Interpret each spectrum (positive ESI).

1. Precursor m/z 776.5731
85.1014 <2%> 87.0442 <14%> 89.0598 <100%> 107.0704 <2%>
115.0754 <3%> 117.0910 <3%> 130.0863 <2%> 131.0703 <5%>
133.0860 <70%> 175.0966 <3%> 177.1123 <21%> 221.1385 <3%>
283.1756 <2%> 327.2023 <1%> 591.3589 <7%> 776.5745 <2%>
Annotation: Tentative composition C38H82NO14+. Likely class: Organooxygen compounds. RT 10.5 min.
Annotated peaks: 87.0442 C4H7O2+ | 89.0598 C4H9O2+ | 131.0703 C6H11O3+ | 177.1123 C8H17O4+ | 591.3589 C26H55O14+ | 776.5745 C38H82NO14+ (precursor)
Possible structures for C38H78O14 [M+NH4]+ (probability): 0.42 CCCCCCCCCCCCOCCOCCOCCOCCOCCOCCOCCOCCOCCOCCOCCOCCOCCO | 0.58 other

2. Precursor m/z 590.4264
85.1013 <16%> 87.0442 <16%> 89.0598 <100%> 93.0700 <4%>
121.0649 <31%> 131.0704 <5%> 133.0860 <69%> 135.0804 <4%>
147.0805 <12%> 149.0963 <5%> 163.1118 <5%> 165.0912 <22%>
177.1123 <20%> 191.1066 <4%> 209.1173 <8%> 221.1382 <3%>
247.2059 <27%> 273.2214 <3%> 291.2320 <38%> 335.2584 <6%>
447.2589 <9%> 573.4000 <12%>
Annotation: [M+NH4]+ of C31H56O9; a weak lead is CCCCCCCCCc1ccc(OCCOCCOCCOCCOCCOCCOCCOCCO)cc1 or something close to it. Likely class: Phenol ethers. RT 10.6 min.
Annotated peaks: 85.1013 C6H13+ | 87.0442 C4H7O2+ | 93.0700 C7H9+ | 121.0649 C8H9O+ | 131.0704 C6H11O3+ | 135.0804 C9H11O+ | 147.0805 C10H11O+ | 149.0963 C10H13O+ | 163.1118 C11H15O+ | 165.0912 C10H13O2+ | 209.1173 C12H17O3+ | 247.2059 C17H27O+ | 291.2320 C19H31O2+ | 447.2589 C22H39O9+ | 573.4000 C31H57O9+ loss of NH3
Possible structures for C31H56O9 [M+NH4]+ (probability): 0.30 CCCCCCCCCc1ccc(OCCOCCOCCOCCOCCOCCOCCOCCO)cc1 | 0.20 CCCCCCC(C)(C)c1ccc(OCCOCCOCCOCCOCCOCCOCCOCCO)cc1 | 0.50 other

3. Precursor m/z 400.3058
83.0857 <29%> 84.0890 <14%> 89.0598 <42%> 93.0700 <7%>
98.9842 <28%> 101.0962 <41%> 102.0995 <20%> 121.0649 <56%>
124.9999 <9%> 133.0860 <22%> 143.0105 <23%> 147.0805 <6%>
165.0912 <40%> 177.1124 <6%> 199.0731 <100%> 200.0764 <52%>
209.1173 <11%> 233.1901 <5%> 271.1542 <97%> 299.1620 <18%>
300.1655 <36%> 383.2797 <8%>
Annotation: Likely formula C22H38O5 ([M+NH4]+, ion C22H42NO5+). Likely class: Benzene and substituted derivatives. RT 10.4 min.
Annotated peaks: 83.0857 C6H11+ | 93.0700 C7H9+ | 101.0962 C6H13O+ | 121.0649 C8H9O+ | 147.0805 C10H11O+ | 165.0912 C10H13O2+ | 209.1173 C12H17O3+ | 271.1542 C14H23O5+ | 383.2797 C22H39O5+ loss of NH3
Possible structures for C22H38O5 [M+NH4]+ (probability): 0.44 Triton X-45(n=4), CC(C)(C)CC(C)(C)c1ccc(OCCOCCOCCOCCO)cc1 | 0.56 other

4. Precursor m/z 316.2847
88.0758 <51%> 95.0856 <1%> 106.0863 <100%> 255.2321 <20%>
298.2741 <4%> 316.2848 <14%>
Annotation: Likely N,N-bis(2-hydroxyethyl)tetradecanamide, CCCCCCCCCCCCCC(=O)N(CCO)CCO or a close isomer (C18H37NO3, [M+H]+). Likely class: Fatty Acyls. RT 10.4 min.
Annotated peaks: 88.0758 C4H10NO+ | 106.0863 C4H12NO2+ | 255.2321 C16H31O2+ loss of C2H7NO | 316.2848 C18H38NO3+ (precursor)
Possible structures for C18H37NO3 [M+H]+ (probability): 0.73 N,N-bis(2-hydroxyethyl)tetradecanamide, CCCCCCCCCCCCCC(=O)N(CCO)CCO | 0.27 other

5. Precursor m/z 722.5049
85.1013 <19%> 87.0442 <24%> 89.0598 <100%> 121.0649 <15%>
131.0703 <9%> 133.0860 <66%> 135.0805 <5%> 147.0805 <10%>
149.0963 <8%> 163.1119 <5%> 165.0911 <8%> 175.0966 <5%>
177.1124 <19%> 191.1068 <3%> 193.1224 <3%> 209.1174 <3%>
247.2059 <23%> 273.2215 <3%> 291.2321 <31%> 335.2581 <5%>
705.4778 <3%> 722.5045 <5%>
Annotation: [M+NH4]+ of C37H68O12; a weak lead is CCCCCCCCCc1ccc(OCCOCCOCCOCCOCCOCCOCCOCCOCCOCCOCCO)cc1 or something close to it. Likely class: Phenol ethers. RT 10.6 min.
Annotated peaks: 85.1013 C6H13+ | 87.0442 C4H7O2+ | 89.0598 C4H9O2+ | 121.0649 C8H9O+ | 131.0703 C6H11O3+ | 135.0805 C9H11O+ | 147.0805 C10H11O+ | 149.0963 C10H13O+ | 163.1119 C11H15O+ | 165.0911 C10H13O2+ | 175.0966 C8H15O4+ | 177.1124 C8H17O4+ | 247.2059 C17H27O+ | 291.2321 C19H31O2+ | 335.2581 C21H35O3+ | 722.5045 C37H72NO12+ (precursor)
Possible structures for C37H68O12 [M+NH4]+ (probability): 0.37 CCCCCCCCCc1ccc(OCCOCCOCCOCCOCCOCCOCCOCCOCCOCCOCCO)cc1 | 0.11 CCCCCCC(C)(C)c1ccc(OCCOCCOCCOCCOCCOCCOCCOCCOCCOCCOCCO)cc1 | 0.06 CCC(C)CCC(CC)c1ccc(OCCOCCOCCOCCOCCOCCOCCOCCOCCOCCOCCO)cc1 | 0.46 other

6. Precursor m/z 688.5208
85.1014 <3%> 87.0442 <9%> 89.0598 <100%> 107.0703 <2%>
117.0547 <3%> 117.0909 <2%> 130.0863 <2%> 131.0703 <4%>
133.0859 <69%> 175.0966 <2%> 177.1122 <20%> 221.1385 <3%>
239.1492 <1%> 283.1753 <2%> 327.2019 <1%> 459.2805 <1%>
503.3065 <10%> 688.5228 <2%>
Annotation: Likely formula C34H70O12 ([M+NH4]+, ion C34H74NO12+). RT 10.5 min.
Annotated peaks: 87.0442 C4H7O2+ | 89.0598 C4H9O2+ | 177.1122 C8H17O4+ | 503.3065 C22H47O12+ | 688.5228 C34H74NO12+ (precursor)
Possible structures for C34H70O12 [M+NH4]+ (probability): 0.36 CCCCCCCCCCCCOCCOCCOCCOCCOCCOCCOCCOCCOCCOCCOCCO | 0.04 CCCCCCCCCCC(C)OCCOCCOCCOCCOCCOCCOCCOCCOCCOCCOCCO (in silico) | 0.60 other

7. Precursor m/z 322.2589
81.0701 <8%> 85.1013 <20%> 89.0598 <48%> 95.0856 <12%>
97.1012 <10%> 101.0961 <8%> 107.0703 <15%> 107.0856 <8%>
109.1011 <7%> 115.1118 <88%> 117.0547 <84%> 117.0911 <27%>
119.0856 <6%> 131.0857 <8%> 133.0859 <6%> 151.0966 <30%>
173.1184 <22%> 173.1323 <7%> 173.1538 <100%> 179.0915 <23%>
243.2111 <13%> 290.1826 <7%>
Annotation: Tentative composition C16H36NO5+. RT 10.5 min.
Annotated peaks: 81.0701 C6H9+ | 85.1013 C6H13+ | 89.0598 C4H9O2+ | 95.0856 C7H11+ | 97.1012 C7H13+ | 101.0961 C6H13O+ | 107.0703 C4H11O3+ | 107.0856 C8H11+ | 109.1011 C8H13+ | 115.1118 C7H15O+ | 117.0547 C5H9O3+ | 117.0911 C6H13O2+ | 119.0856 C9H11+ | 131.0857 C10H11+ | 151.0966 C6H15O4+ | 173.1323 C13H17+ | 173.1538 C10H21O2+ | 179.0915 C7H15O5+

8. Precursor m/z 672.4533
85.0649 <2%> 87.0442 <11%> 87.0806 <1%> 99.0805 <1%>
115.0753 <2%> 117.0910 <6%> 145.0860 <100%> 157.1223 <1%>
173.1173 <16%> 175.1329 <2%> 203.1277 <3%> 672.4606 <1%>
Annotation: [M+NH4]+ of C32H62O13; a weak lead is CCCCCCCCCCCC(=O)OCCOCCOCCOCCOCCOCCOCCOCCOCCOCC(=O)O or something close to it. A better scan would help confirm this. RT 10.5 min.
Annotated peaks: 87.0442 C4H7O2+ | 117.0910 C6H13O2+ | 145.0860 C7H13O3+ | 173.1173 C9H17O3+ | 672.4606 C32H66NO13+ (precursor)
Possible structures for C32H62O13 [M+NH4]+ (probability): 0.50 CCCCCCCCCCCC(=O)OCCOCCOCCOCCOCCOCCOCCOCCOCCOCC(=O)O | 0.50 other

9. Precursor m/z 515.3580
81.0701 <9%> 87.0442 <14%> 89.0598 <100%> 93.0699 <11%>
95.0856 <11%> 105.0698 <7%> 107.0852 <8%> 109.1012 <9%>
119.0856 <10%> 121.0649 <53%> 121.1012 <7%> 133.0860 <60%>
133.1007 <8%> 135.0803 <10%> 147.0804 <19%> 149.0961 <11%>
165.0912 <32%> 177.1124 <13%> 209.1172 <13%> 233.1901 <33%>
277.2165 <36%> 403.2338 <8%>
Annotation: [M+H]+ of C28H50O8; best candidate, uncertain: CC(C)(C)CC(C)(C)c1ccc(OCCOCCOCCOCCOCCOCCOCCO)cc1. RT 10.4 min.
Annotated peaks: 81.0701 C6H9+ | 87.0442 C4H7O2+ | 93.0699 C7H9+ | 95.0856 C7H11+ | 105.0698 C8H9+ | 107.0852 C8H11+ | 109.1012 C8H13+ | 119.0856 C9H11+ | 121.0649 C8H9O+ | 121.1012 C9H13+ | 135.0803 C9H11O+ | 147.0804 C10H11O+ | 149.0961 C10H13O+ | 165.0912 C10H13O2+ | 209.1172 C12H17O3+ | 233.1901 C16H25O+ | 277.2165 C18H29O2+ | 403.2338 C20H35O8+
Possible structures for C28H50O8 [M+H]+ (probability): 0.69 CC(C)(C)CC(C)(C)c1ccc(OCCOCCOCCOCCOCCOCCOCCO)cc1 | 0.31 other

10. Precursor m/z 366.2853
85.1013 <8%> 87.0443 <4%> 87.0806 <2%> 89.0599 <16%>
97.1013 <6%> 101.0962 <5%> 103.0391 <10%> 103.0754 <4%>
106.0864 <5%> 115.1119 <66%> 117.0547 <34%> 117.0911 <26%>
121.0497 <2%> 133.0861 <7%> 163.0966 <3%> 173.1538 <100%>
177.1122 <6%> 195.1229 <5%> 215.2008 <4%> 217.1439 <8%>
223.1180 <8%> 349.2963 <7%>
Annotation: Likely formula C18H36O6 ([M+NH4]+, ion C18H40NO6+). RT 10.5 min.
Annotated peaks: 85.1013 C6H13+ | 87.0443 C4H7O2+ | 89.0599 C4H9O2+ | 97.1013 C7H13+ | 101.0962 C6H13O+ | 103.0391 C4H7O3+ | 103.0754 C5H11O2+ | 115.1119 C7H15O+ | 117.0547 C5H9O3+ | 117.0911 C6H13O2+ | 173.1538 C10H21O2+ | 177.1122 C8H17O4+ | 195.1229 C8H19O5+ | 223.1180 C9H19O6+

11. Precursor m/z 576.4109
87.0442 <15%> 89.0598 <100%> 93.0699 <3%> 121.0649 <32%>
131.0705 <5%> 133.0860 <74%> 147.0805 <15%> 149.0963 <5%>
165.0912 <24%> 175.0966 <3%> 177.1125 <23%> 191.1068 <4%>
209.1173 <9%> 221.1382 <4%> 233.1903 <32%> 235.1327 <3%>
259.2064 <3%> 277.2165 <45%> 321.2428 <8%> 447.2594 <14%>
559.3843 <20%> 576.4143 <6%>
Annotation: [M+NH4]+ of C30H54O9; best candidate, uncertain: Anapoe-X-114, CC(C)(C)CC(C)(C)c1ccc(OCCOCCOCCOCCOCCOCCOCCOCCO)cc1. RT 10.4 min.
Annotated peaks: 87.0442 C4H7O2+ | 89.0598 C4H9O2+ | 121.0649 C8H9O+ | 131.0705 C6H11O3+ | 147.0805 C10H11O+ | 149.0963 C10H13O+ | 165.0912 C10H13O2+ | 177.1125 C8H17O4+ | 191.1068 C12H15O2+ | 209.1173 C12H17O3+ | 221.1382 C10H21O5+ | 233.1903 C16H25O+ | 277.2165 C18H29O2+ | 447.2594 C22H39O9+ | 559.3843 C30H55O9+ loss of NH3 | 576.4143 C30H58NO9+ (precursor)
Possible structures for C30H54O9 [M+NH4]+ (probability): 0.53 Anapoe-X-114, CC(C)(C)CC(C)(C)c1ccc(OCCOCCOCCOCCOCCOCCOCCOCCO)cc1 | 0.11 CCCCCCCCc1ccc(OCCOCCOCCOCCOCCOCCOCCOCCO)cc1 | 0.36 other

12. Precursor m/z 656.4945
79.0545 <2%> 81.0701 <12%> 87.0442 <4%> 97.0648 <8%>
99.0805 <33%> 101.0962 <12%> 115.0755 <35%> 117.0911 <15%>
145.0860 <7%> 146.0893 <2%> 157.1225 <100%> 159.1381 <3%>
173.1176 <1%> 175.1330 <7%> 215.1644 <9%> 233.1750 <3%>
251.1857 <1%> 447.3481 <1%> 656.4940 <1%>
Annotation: Likely formula C33H66O11 ([M+NH4]+, ion C33H70NO11+). RT 10.5 min.
Annotated peaks: 81.0701 C6H9+ | 87.0442 C4H7O2+ | 97.0648 C6H9O+ | 99.0805 C6H11O+ | 101.0962 C6H13O+ | 115.0755 C6H11O2+ | 117.0911 C6H13O2+ | 145.0860 C7H13O3+ | 157.1225 C9H17O2+ | 175.1330 C9H19O3+ | 215.1644 C12H23O3+ | 656.4940 C33H70NO11+ (precursor)
Possible structures for C33H66O11 [M+NH4]+ (probability): 0.09 C=CCOCC(C)OCC(C)OCC(C)OCC(C)OCC(C)OCC(C)OCC(C)OCC(C)OCC(C)OCC(C)O (in silico) | 0.06 C=CCOC(C)COC(C)COC(C)COC(C)COC(C)COC(C)COC(C)COC(C)COC(C)COC(C)CO (in silico) | 0.05 C=CCOCCCOCCCOCCCOCCCOCCCOCCCOCCCOCCCOCCCOCC(C)O | 0.03 CCC(C)(C)C(=O)OCC(C)OCC(C)OCC(C)OCC(C)OCC(C)OCC(C)OCC(C)OCC(C)OCC(C)O | 0.77 other

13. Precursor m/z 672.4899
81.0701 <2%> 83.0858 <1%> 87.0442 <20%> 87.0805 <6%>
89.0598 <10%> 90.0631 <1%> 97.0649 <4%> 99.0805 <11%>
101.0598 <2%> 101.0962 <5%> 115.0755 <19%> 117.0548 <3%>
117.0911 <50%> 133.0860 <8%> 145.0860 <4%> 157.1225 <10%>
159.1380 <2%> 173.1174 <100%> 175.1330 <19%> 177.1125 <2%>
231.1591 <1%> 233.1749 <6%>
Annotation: Likely formula C33H66O12 ([M+NH4]+, ion C33H70NO12+). RT 10.5 min.
Annotated peaks: 87.0442 C4H7O2+ | 87.0805 C5H11O+ | 89.0598 C4H9O2+ | 99.0805 C6H11O+ | 101.0962 C6H13O+ | 115.0755 C6H11O2+ | 117.0911 C6H13O2+ | 145.0860 C7H13O3+ | 157.1225 C9H17O2+ | 173.1174 C9H17O3+ | 175.1330 C9H19O3+ | 233.1749 C12H25O4+

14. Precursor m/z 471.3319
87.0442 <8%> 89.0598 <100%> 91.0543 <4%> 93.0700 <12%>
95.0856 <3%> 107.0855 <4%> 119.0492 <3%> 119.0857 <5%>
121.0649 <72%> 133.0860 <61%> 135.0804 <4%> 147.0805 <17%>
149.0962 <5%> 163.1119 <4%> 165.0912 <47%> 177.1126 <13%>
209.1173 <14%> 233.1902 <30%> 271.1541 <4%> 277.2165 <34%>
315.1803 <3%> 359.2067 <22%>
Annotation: Likely CC(C)(C)CC(C)(C)c1ccc(OCCOCCOCCOCCOCCOCCO)cc1 (C26H46O7, [M+H]+). Likely class: Benzene and substituted derivatives. RT 10.4 min.
Annotated peaks: 87.0442 C4H7O2+ | 91.0543 C7H7+ | 93.0700 C7H9+ | 119.0857 C9H11+ | 121.0649 C8H9O+ | 147.0805 C10H11O+ | 149.0962 C10H13O+ | 165.0912 C10H13O2+ | 209.1173 C12H17O3+ | 233.1902 C16H25O+ | 277.2165 C18H29O2+ | 359.2067 C18H31O7+
Possible structures for C26H46O7 [M+H]+ (probability): 0.71 CC(C)(C)CC(C)(C)c1ccc(OCCOCCOCCOCCOCCOCCO)cc1 | 0.29 other

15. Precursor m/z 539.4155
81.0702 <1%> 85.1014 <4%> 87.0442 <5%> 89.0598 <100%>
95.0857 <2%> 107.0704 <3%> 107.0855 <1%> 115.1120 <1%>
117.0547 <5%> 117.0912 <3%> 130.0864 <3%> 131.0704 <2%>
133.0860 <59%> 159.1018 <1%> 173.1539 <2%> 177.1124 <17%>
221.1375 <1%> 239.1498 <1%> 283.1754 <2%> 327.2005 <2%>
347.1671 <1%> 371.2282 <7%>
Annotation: Likely Octaethylene glycol monododecyl ether, CCCCCCCCCCCCOCCOCCOCCOCCOCCOCCOCCOCCO or a close isomer (C28H58O9, [M+H]+). Likely class: Organooxygen compounds. RT 10.6 min.
Annotated peaks: 85.1014 C6H13+ | 87.0442 C4H7O2+ | 89.0598 C4H9O2+ | 117.0547 C5H9O3+ | 177.1124 C8H17O4+ | 371.2282 C16H35O9+
Possible structures for C28H58O9 [M+H]+ (probability): 0.78 Octaethylene glycol monododecyl ether, CCCCCCCCCCCCOCCOCCOCCOCCOCCOCCOCCOCCO | 0.22 other

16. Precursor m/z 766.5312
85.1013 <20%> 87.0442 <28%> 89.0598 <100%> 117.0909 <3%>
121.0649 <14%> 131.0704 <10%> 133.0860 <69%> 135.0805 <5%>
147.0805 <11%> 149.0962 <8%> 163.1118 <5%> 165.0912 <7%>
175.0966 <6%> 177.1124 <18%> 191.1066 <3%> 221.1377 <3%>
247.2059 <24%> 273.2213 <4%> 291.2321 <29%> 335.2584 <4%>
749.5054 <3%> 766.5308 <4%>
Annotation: [M+NH4]+ of C39H72O13; a weak lead is CCCCCCCCCc1ccc(OCCOCCOCCOCCOCCOCCOCCOCCOCCOCCOCCOCCO)cc1 or something close to it. RT 10.6 min.
Annotated peaks: 85.1013 C6H13+ | 87.0442 C4H7O2+ | 89.0598 C4H9O2+ | 121.0649 C8H9O+ | 131.0704 C6H11O3+ | 135.0805 C9H11O+ | 147.0805 C10H11O+ | 149.0962 C10H13O+ | 163.1118 C11H15O+ | 165.0912 C10H13O2+ | 175.0966 C8H15O4+ | 177.1124 C8H17O4+ | 247.2059 C17H27O+ | 291.2321 C19H31O2+ | 335.2584 C21H35O3+ | 766.5308 C39H76NO13+ (precursor)
Possible structures for C39H72O13 [M+NH4]+ (probability): 0.33 CCCCCCCCCc1ccc(OCCOCCOCCOCCOCCOCCOCCOCCOCCOCCOCCOCCO)cc1 | 0.04 CCCCCCC(C)(C)c1ccc(OCCOCCOCCOCCOCCOCCOCCOCCOCCOCCOCCOCCO)cc1 | 0.63 other

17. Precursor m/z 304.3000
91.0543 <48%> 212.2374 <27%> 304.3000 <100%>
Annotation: Benzododecinium, CCCCCCCCCCCC[N+](C)(C)Cc1ccccc1 or a close isomer (C21H38N, [M]+). Likely class: Benzene and substituted derivatives. RT 10.4 min.
Annotated peaks: 91.0543 C7H7+ | 212.2374 C14H30N+ loss of C7H8 | 304.3000 C21H38N+ (precursor)
Possible structures for C21H38N [M]+ (probability): 0.97 Benzododecinium, CCCCCCCCCCCC[N+](C)(C)Cc1ccccc1 | 0.03 other

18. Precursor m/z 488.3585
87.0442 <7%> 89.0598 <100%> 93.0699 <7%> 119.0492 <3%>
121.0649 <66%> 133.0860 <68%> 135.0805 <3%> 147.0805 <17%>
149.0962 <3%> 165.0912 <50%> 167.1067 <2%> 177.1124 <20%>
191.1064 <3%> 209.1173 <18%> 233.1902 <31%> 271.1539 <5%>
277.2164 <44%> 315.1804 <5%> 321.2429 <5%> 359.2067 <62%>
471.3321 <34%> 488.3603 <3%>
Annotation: Likely CC(C)(C)CC(C)(C)c1ccc(OCCOCCOCCOCCOCCOCCO)cc1 (C26H46O7, [M+NH4]+). RT 10.4 min.
Annotated peaks: 87.0442 C4H7O2+ | 93.0699 C7H9+ | 121.0649 C8H9O+ | 147.0805 C10H11O+ | 165.0912 C10H13O2+ | 209.1173 C12H17O3+ | 233.1902 C16H25O+ | 271.1539 C14H23O5+ | 315.1804 C16H27O6+ | 359.2067 C18H31O7+ | 471.3321 C26H47O7+ loss of NH3 | 488.3603 C26H50NO7+ (precursor)
Possible structures for C26H46O7 [M+NH4]+ (probability): 0.78 CC(C)(C)CC(C)(C)c1ccc(OCCOCCOCCOCCOCCOCCO)cc1 | 0.22 other

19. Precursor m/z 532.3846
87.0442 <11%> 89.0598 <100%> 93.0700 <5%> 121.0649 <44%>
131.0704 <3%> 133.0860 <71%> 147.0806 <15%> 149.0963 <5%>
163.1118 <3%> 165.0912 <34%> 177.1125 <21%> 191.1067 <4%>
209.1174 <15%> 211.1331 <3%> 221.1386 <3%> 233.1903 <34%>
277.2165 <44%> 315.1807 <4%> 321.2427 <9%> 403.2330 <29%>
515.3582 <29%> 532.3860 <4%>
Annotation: Likely CC(C)(C)CC(C)(C)c1ccc(OCCOCCOCCOCCOCCOCCOCCO)cc1 (C28H50O8, [M+NH4]+). Likely class: Benzene and substituted derivatives. RT 10.4 min.
Annotated peaks: 87.0442 C4H7O2+ | 93.0700 C7H9+ | 121.0649 C8H9O+ | 147.0806 C10H11O+ | 149.0963 C10H13O+ | 165.0912 C10H13O2+ | 209.1174 C12H17O3+ | 233.1903 C16H25O+ | 277.2165 C18H29O2+ | 315.1807 C16H27O6+ | 403.2330 C20H35O8+ | 515.3582 C28H51O8+ loss of NH3 | 532.3860 C28H54NO8+ (precursor)
Possible structures for C28H50O8 [M+NH4]+ (probability): 0.78 CC(C)(C)CC(C)(C)c1ccc(OCCOCCOCCOCCOCCOCCOCCO)cc1 | 0.22 other

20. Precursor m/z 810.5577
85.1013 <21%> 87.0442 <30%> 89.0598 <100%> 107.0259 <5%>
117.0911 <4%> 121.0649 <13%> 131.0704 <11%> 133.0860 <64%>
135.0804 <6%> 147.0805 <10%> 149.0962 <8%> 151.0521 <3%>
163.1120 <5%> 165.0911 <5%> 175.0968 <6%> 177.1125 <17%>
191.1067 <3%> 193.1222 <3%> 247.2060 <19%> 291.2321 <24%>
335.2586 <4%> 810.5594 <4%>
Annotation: [M+NH4]+ of C41H76O14; a weak lead is CCCCCCCCCc1ccc(OCCOCCOCCOCCOCCOCCOCCOCCOCCOCCOCCOCCOCCO)cc1 or something close to it. Likely class: Phenol ethers. RT 10.6 min.
Annotated peaks: 85.1013 C6H13+ | 87.0442 C4H7O2+ | 89.0598 C4H9O2+ | 117.0911 C6H13O2+ | 121.0649 C8H9O+ | 131.0704 C6H11O3+ | 135.0804 C9H11O+ | 147.0805 C10H11O+ | 149.0962 C10H13O+ | 163.1120 C11H15O+ | 165.0911 C10H13O2+ | 175.0968 C8H15O4+ | 177.1125 C8H17O4+ | 247.2060 C17H27O+ | 291.2321 C19H31O2+ | 810.5594 C41H80NO14+ (precursor)
Possible structures for C41H76O14 [M+NH4]+ (probability): 0.23 CCCCCCCCCc1ccc(OCCOCCOCCOCCOCCOCCOCCOCCOCCOCCOCCOCCOCCO)cc1 | 0.05 CCCCCCC(C)(C)c1ccc(OCCOCCOCCOCCOCCOCCOCCOCCOCCOCCOCCOCCOCCO)cc1 | 0.05 CCC(C)CCC(CC)c1ccc(OCCOCCOCCOCCOCCOCCOCCOCCOCCOCCOCCOCCOCCO)cc1 | 0.03 CCCCCC(C)(CC)c1ccc(OCCOCCOCCOCCOCCOCCOCCOCCOCCOCCOCCOCCOCCO)cc1 | 0.64 other

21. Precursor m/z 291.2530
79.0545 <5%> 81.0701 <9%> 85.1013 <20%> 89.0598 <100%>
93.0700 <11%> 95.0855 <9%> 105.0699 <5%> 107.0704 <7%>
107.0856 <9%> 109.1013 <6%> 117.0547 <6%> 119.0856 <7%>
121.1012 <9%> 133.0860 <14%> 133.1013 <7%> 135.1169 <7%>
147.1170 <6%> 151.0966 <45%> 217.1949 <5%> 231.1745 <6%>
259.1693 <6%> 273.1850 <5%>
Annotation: Likely formula C16H34O4 ([M+H]+, ion C16H35O4+). A better scan would help confirm this. RT 10.4 min.
Annotated peaks: 79.0545 C6H7+ | 81.0701 C6H9+ | 85.1013 C6H13+ | 93.0700 C7H9+ | 95.0855 C7H11+ | 105.0699 C8H9+ | 107.0704 C4H11O3+ | 107.0856 C8H11+ | 109.1013 C8H13+ | 117.0547 C5H9O3+ | 119.0856 C9H11+ | 121.1012 C9H13+ | 135.1169 C10H15+ | 147.1170 C11H15+ | 151.0966 C6H15O4+

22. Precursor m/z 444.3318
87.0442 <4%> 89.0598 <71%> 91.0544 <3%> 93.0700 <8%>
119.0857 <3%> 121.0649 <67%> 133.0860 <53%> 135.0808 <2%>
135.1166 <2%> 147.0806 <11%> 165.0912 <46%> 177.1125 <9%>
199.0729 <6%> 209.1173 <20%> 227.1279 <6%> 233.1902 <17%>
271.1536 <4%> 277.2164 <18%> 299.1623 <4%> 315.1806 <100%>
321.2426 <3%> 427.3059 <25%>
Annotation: Likely CC(C)(C)CC(C)(C)c1ccc(OCCOCCOCCOCCOCCO)cc1 (C24H42O6, [M+NH4]+). RT 10.4 min.
Annotated peaks: 93.0700 C7H9+ | 121.0649 C8H9O+ | 147.0806 C10H11O+ | 165.0912 C10H13O2+ | 209.1173 C12H17O3+ | 227.1279 C12H19O4+ | 233.1902 C16H25O+ | 271.1536 C14H23O5+ | 315.1806 C16H27O6+ | 427.3059 C24H43O6+ loss of NH3
Possible structures for C24H42O6 [M+NH4]+ (probability): 0.76 CC(C)(C)CC(C)(C)c1ccc(OCCOCCOCCOCCOCCO)cc1 | 0.24 other

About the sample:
Source given for the study: environmental samples
Instrument: Q Exactive
Study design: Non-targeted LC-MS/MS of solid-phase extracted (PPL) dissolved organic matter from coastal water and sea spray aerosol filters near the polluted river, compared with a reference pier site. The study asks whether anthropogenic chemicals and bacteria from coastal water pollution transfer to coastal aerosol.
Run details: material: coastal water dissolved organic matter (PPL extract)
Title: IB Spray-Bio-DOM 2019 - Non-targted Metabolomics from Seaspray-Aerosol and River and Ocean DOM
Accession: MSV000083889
